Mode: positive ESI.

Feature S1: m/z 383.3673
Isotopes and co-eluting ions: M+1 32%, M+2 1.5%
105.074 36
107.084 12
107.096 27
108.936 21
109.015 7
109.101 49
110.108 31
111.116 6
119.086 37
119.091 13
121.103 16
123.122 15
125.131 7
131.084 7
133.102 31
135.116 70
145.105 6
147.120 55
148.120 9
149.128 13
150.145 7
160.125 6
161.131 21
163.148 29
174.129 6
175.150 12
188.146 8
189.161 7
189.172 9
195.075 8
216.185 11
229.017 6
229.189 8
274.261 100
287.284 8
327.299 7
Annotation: By mass alone: 174.129 C12H16N+, 163.148 C12H19+, 149.128 C6H17N2O2+, 133.102 C10H13+, 119.086 C9H11+, 109.101 C8H13+. Retention 303 s. Collision energy 20.

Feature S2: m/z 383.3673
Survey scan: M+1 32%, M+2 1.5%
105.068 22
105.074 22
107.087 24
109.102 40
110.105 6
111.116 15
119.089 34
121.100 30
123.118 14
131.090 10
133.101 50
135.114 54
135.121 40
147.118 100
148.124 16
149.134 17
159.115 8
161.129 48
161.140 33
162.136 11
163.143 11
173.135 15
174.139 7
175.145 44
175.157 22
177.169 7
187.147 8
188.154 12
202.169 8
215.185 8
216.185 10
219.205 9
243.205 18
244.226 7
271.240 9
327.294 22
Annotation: Ion formula probably C28H47+. Much of the strong signal is not assigned to this ion. Retention 303 s. Collision energy 20.

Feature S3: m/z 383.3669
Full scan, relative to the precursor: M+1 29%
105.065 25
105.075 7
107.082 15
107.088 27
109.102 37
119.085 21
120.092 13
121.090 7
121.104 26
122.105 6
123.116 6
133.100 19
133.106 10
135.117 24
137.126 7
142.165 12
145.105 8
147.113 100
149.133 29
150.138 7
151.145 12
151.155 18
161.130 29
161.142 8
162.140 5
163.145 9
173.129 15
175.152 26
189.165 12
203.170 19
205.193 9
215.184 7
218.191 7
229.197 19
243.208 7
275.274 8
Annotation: Ion formula probably C28H47+. Much of the strong signal is not assigned to this ion. Retention 304 s. Collision energy 20.

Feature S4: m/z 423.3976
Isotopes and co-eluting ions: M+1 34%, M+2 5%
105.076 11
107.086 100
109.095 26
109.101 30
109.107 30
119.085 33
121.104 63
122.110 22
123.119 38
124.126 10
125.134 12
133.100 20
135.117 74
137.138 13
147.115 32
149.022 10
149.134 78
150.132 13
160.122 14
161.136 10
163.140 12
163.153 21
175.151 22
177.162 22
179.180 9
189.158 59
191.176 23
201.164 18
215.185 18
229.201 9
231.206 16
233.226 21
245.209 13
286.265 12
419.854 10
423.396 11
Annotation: Ion formula C31H51+; adduct and structure open. Much of the strong signal is not assigned to this ion. Retention 304 s. Collision energy 20.

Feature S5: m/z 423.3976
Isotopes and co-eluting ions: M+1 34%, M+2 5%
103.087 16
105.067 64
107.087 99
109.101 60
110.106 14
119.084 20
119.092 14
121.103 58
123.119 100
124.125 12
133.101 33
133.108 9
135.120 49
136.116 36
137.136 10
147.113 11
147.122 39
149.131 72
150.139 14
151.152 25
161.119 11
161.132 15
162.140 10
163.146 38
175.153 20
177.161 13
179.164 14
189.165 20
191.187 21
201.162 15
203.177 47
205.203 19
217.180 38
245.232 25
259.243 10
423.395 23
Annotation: Ion formula probably C31H51+. A better scan would help confirm this. Much of the strong signal is not assigned to this ion. Retention 304 s. Collision energy 20.

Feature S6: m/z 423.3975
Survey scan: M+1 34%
105.069 21 C8H9+
107.085 50 C8H11+
109.102 100 C8H13+
119.086 22 C9H11+
121.101 59 C9H13+
123.112 23
123.120 44
131.086 6 C10H11+
133.105 18
135.117 49 C10H15+
137.128 30
145.102 7 C11H13+
147.116 38 C11H15+
149.112 7
149.135 42
161.133 36 C12H17+
163.145 34
163.154 15
165.161 13
173.132 7 C13H17+
175.151 20
177.161 10
178.166 7
187.149 6 C14H19+
189.159 11
189.169 8
190.178 12
191.177 30
203.178 25 C15H23+
205.201 8
217.194 12 C16H25+
219.213 8
231.211 11 C17H27+
243.203 9
245.230 7
297.265 9
Annotation: Ion formula probably C31H51+. Retention 305 s. Collision energy 20.

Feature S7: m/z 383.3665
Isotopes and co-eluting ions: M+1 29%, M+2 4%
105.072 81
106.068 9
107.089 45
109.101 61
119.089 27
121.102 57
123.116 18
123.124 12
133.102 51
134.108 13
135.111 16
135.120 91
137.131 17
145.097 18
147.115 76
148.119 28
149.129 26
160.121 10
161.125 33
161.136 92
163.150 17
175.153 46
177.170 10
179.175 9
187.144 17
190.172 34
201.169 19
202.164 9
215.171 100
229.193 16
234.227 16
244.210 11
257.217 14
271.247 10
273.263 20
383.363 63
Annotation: By mass alone: 145.097 C6H13N2O2+, 121.102 C9H13+, 109.101 C8H13+. Retention 306 s. Collision energy 20.

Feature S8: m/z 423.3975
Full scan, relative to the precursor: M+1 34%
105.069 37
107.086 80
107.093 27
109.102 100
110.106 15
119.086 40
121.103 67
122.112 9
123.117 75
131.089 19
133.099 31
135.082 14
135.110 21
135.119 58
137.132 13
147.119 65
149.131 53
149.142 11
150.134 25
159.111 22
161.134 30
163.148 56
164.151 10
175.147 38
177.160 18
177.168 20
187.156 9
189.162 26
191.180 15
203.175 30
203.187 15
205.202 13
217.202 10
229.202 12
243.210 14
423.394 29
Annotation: Ion formula probably C31H51+. A better scan would help confirm this. Retention 306 s. Collision energy 20.

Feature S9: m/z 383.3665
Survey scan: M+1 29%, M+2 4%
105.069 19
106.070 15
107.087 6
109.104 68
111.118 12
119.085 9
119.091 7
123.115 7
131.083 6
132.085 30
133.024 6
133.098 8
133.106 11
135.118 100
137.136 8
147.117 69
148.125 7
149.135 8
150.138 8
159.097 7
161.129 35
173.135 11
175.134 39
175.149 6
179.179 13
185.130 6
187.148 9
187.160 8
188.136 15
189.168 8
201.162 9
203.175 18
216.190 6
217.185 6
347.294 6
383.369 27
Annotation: Ion formula probably C28H47+. Retention 306 s. Collision energy 20.

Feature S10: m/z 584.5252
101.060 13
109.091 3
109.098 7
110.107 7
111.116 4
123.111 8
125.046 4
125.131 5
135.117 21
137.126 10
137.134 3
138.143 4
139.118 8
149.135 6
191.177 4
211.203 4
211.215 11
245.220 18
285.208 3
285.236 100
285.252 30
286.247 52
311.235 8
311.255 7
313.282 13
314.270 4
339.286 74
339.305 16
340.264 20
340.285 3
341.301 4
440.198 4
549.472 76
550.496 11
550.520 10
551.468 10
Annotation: Ion formula C35H70NO5+; adduct and structure open. Much of the strong signal is not assigned to this ion. Retention 307 s. Collision energy 20.

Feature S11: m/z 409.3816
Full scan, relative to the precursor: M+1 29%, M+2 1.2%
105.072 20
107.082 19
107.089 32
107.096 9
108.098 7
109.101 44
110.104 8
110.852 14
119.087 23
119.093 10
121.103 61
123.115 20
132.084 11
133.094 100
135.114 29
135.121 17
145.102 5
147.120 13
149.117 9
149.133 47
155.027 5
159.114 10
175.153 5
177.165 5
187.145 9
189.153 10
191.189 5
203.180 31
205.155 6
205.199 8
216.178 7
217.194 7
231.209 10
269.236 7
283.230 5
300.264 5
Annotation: Ion formula probably C30H49+. Much of the strong signal is not assigned to this ion. Retention 307 s. Collision energy 20.

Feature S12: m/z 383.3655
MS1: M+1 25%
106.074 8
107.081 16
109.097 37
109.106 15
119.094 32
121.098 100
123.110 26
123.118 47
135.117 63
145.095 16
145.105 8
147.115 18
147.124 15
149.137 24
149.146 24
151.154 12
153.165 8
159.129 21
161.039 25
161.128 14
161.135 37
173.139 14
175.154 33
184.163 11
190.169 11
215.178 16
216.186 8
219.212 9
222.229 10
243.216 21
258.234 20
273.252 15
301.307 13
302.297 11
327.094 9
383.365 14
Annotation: Ion formula probably C28H47+. A better scan would help confirm this. Much of the strong signal is not assigned to this ion. Retention 308 s. Collision energy 20.

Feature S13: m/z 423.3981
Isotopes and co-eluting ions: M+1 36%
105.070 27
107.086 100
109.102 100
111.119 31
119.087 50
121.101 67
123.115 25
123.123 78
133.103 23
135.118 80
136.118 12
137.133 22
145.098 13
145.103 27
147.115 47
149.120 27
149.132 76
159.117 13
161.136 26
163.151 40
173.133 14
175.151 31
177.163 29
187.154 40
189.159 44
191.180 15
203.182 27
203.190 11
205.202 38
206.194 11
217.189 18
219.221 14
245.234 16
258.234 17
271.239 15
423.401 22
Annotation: Ion formula probably C31H51+. A better scan would help confirm this. Retention 308 s. Collision energy 20.

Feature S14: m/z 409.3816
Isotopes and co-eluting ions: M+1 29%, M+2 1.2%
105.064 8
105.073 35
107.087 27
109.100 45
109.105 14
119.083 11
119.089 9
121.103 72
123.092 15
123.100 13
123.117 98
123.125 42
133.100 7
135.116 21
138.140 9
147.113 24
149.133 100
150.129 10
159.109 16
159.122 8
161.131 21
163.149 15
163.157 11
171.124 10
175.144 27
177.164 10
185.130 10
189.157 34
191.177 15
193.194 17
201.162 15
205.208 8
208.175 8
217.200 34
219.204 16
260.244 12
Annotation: Ion formula probably C30H49+. Much of the strong signal is not assigned to this ion. Retention 308 s. Collision energy 20.

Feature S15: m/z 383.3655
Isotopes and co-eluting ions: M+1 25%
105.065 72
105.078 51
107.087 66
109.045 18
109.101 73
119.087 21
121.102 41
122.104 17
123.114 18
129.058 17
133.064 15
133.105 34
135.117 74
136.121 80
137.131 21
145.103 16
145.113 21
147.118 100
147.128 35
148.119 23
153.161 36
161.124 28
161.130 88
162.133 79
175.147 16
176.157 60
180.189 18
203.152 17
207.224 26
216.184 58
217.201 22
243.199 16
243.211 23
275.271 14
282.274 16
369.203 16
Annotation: Ion formula probably C28H47+. Much of the strong signal is not assigned to this ion. Retention 308 s. Collision energy 20.

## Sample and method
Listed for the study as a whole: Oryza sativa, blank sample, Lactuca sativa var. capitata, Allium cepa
Acquired on: Waters Xevo G2 Q-Tof
Sample metadata: bio material: MAFF:JP71261; organism: Oryza sativa; cultivar: Jarjan; tissue: caryopsis; biomaterial provider: NARO Genebank
Study: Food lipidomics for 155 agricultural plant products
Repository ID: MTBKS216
